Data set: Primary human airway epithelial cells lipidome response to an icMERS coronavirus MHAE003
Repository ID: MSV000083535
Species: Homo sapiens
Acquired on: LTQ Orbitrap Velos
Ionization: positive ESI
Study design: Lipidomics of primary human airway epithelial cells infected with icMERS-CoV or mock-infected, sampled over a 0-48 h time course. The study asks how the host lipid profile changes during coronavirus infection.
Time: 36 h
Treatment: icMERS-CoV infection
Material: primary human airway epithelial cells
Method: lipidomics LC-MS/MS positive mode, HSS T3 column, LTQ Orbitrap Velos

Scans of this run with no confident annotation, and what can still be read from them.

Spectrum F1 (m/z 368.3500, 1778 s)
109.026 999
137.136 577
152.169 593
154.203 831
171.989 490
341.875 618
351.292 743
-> Best ion formula, uncertain: C23H46NO2+. This scan alone may not settle the call. Much of the strong signal is not assigned to this ion.

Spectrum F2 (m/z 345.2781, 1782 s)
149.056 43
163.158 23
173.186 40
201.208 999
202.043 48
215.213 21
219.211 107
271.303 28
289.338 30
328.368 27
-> The ion is C23H37O2+. This scan alone may not settle the call.

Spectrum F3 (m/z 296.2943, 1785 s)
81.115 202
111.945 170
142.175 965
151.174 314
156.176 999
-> Ion C19H38NO+, likely [M+H]+ of C19H37NO; structure open. Much of the strong signal is not assigned to this ion.

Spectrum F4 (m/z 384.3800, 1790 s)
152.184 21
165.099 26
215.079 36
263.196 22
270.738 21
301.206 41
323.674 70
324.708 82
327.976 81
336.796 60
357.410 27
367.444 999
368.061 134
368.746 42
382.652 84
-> Best ion formula, uncertain: C24H50NO2+. This scan alone may not settle the call. Much of the strong signal is not assigned to this ion.

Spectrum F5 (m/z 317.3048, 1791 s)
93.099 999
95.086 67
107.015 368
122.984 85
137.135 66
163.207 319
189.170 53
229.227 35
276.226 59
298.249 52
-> The ion is C19H41O3+. This scan alone may not settle the call. Much of the strong signal is not assigned to this ion.

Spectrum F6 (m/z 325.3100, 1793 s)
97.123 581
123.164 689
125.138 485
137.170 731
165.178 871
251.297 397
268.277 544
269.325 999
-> The ion is C21H41O2+. This scan alone may not settle the call.

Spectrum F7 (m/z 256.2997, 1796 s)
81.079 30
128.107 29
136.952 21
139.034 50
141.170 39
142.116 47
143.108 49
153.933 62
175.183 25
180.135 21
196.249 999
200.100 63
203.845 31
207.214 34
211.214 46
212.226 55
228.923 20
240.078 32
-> Best ion formula, uncertain: C17H38N+. Much of the strong signal is not assigned to this ion.

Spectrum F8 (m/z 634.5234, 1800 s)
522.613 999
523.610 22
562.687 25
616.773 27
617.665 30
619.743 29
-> Reads as inorganic or metal-containing ion. This scan alone may not settle the call.
